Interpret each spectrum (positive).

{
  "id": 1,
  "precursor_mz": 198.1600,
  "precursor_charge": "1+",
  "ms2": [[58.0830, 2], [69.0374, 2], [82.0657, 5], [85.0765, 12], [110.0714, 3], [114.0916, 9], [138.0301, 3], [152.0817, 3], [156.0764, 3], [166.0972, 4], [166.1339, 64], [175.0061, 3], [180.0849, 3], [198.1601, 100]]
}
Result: Best ion formula, uncertain: C10H20N3O+. RT 4.2 min.
Fragment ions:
82.0657 = C5H8N+
85.0765 = C4H9N2+
110.0714 = C5H8N3+ loss of C5H12O
114.0916 = C6H12NO+ loss of C4H8N2
166.1339 = C9H16N3+ loss of CH4O
198.1601 = C10H20N3O+ (precursor)

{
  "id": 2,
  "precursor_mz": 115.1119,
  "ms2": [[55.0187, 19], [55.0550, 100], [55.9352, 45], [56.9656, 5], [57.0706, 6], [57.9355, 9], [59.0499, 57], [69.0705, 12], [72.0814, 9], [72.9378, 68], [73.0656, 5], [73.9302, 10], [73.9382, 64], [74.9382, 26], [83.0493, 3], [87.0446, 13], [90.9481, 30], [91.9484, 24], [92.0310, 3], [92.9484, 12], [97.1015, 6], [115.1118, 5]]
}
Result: C7H15O+; most likely C7H14O as [M+H]+. No structure assigned. Some main peaks are unassigned, so the spectrum may be mixed. RT 4.3 min.

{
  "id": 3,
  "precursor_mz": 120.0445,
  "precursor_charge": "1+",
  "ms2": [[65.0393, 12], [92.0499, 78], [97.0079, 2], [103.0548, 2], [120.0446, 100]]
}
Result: [M+H-H2O]+ of C7H7NO2; probably 2-Aminobenzoic acid, Nc1ccccc1C(=O)O or a near isomer. RT 4.3 min.
Fragment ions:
65.0393 = C5H5+ loss of C2HNO
92.0499 = C6H6N+ loss of CO
120.0446 = C7H6NO+ (precursor)
Ranked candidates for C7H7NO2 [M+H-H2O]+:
0.46 2-Aminobenzoic acid, Nc1ccccc1C(=O)O
0.54 not listed

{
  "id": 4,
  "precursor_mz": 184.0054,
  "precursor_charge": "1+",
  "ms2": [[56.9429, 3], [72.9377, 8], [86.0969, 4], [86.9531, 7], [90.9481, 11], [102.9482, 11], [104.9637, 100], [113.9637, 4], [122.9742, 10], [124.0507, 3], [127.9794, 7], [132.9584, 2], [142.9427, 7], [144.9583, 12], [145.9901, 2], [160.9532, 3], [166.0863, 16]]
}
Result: Likely inorganic or metal-containing ion. RT 4.2 min.

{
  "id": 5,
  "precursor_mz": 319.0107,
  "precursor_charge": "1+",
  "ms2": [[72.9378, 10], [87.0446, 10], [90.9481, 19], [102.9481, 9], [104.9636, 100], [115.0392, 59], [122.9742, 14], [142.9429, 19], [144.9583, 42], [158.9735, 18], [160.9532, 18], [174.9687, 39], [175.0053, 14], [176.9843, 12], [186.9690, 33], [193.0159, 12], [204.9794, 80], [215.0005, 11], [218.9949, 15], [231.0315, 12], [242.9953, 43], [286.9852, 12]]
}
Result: Likely inorganic or metal-containing ion. RT 4.2 min.

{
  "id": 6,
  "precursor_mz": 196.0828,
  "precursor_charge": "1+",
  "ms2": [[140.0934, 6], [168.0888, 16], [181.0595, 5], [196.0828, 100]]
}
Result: C7H10N5O2+; most likely C7H9N5O2 as [M+H]+. No structure assigned. RT 4.2 min.
Fragment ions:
140.0934 = C5H10N5+ loss of C2O2
168.0888 = C6H10N5O+ loss of CO
181.0595 = C6H7N5O2+•
196.0828 = C7H10N5O2+ (precursor)
Ranked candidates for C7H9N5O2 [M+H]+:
0.35 Cn1c(=O)[nH]c(=N)c2[nH]c(=O)n(C)c21
0.14 Cn1c(=O)[nH]c2c([nH]c(=O)n2C)c1=N
0.09 2-(methylamino)-3,5,7,8-tetrahydropteridine-4,6-dione, CNc1nc2c(c(=O)[nH]1)NC(=O)CN2
0.42 not listed

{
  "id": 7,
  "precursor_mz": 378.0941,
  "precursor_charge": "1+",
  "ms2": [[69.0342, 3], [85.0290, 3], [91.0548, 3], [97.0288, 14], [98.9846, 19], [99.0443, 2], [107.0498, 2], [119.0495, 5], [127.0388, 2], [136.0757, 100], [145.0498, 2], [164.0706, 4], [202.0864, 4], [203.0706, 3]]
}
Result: Best ion formula, uncertain: C14H21NO9P+. RT 4.3 min.
Fragment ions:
97.0288 = C5H5O2+
98.9846 = H4O4P+
119.0495 = C8H7O+
136.0757 = C8H10NO+
202.0864 = C12H12NO2+

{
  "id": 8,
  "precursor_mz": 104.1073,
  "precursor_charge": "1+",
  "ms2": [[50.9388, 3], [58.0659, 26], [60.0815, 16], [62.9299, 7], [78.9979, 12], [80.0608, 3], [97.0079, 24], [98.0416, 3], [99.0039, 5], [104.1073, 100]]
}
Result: [M]+ of C5H14NO; best candidate, uncertain: Choline, C[N+](C)(C)CCO. RT 4.2 min.

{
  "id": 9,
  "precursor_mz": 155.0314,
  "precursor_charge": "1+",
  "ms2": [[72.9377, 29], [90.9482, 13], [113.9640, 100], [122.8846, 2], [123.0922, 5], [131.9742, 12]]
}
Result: Likely inorganic or metal-containing ion. RT 4.2 min.

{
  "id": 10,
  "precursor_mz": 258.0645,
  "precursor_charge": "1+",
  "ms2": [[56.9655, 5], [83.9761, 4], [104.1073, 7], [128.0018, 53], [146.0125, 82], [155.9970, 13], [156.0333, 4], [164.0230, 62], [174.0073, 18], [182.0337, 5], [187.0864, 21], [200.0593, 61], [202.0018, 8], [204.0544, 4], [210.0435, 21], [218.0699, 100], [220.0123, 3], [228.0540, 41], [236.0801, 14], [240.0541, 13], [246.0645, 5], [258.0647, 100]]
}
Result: Likely calcium adduct ion: CaC9H16NO5+. RT 4.3 min.

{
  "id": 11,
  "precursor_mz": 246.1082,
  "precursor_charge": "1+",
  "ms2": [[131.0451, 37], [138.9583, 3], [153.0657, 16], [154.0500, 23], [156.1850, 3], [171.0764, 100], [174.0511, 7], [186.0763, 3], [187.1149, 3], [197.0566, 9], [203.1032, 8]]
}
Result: C9H16N3O5+; most likely C9H15N3O5 as [M+H]+. No structure assigned. RT 4.2 min.
Fragment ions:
131.0451 = C4H7N2O3+
153.0657 = C7H9N2O2+ loss of C2H7NO3
154.0500 = C7H8NO3+ loss of C2H8N2O2
171.0764 = C7H11N2O3+ loss of C2H5NO2
174.0511 = C5H8N3O4+ loss of C4H8O
197.0566 = C8H9N2O4+ loss of CH7NO
203.1032 = C8H15N2O4+ loss of HNCO
Ranked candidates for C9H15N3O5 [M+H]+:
0.26 dimethyl (3Z)-3-(carbamoylhydrazinylidene)hexanedioate, COC(=O)CCC(CC(=O)OC)=NNC(N)=O
0.74 not listed

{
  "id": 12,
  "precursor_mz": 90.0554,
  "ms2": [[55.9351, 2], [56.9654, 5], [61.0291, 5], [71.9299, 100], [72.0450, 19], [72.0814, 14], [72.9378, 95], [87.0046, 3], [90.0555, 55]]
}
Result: Losses from the precursor: H2O to 72.0450. Small ions: 72.0450 C3H6NO+. No confident formula. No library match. RT 4.3 min.

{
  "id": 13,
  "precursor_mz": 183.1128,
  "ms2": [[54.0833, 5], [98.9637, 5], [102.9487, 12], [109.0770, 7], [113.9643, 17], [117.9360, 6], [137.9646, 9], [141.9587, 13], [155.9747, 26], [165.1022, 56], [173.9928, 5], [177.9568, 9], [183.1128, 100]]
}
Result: Best ion formula, uncertain: C9H15N2O2+. This ion alone may not settle the call. RT 4.2 min.

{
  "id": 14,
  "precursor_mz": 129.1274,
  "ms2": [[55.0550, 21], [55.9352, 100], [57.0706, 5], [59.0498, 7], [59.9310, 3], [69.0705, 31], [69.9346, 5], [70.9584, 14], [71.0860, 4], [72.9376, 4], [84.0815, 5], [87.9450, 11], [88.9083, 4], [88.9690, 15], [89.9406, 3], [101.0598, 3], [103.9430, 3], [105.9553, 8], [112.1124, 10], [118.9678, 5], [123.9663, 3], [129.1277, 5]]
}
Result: C8H17O+; most likely C8H16O as [M+H]+. No structure assigned. RT 4.2 min.

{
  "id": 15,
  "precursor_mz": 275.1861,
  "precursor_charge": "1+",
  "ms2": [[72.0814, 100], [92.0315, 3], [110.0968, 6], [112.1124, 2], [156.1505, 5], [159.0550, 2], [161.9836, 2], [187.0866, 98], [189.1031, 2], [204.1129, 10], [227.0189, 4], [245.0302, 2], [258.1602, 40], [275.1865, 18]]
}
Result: C15H23N4O+; most likely C15H22N4O as [M+H]+. No structure assigned. RT 4.3 min.
Fragment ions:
72.0814 = C4H10N+
110.0968 = C7H12N+
156.1505 = C8H18N3+
187.0866 = C11H11N2O+ loss of C4H12N2
204.1129 = C11H14N3O+ loss of C4H9N
258.1602 = C15H20N3O+ loss of NH3
275.1865 = C15H23N4O+ (precursor)

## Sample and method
Source: Caenorhabditis elegans
Mass spectrometer: Q Exactive HF
Preparation in this study: Methanol extraction of lyophilized worm pellets or spent medium; Vanquish UHPLC, Hypersil GOLD C18, water-acetonitrile with 0.1% formic acid; Q Exactive HF, positive mode, MS2 acquisition.
Method: MS2 acquisition: top5
Genotype: wild type (N2)
Material: worm body (endo-metabolome)
Project: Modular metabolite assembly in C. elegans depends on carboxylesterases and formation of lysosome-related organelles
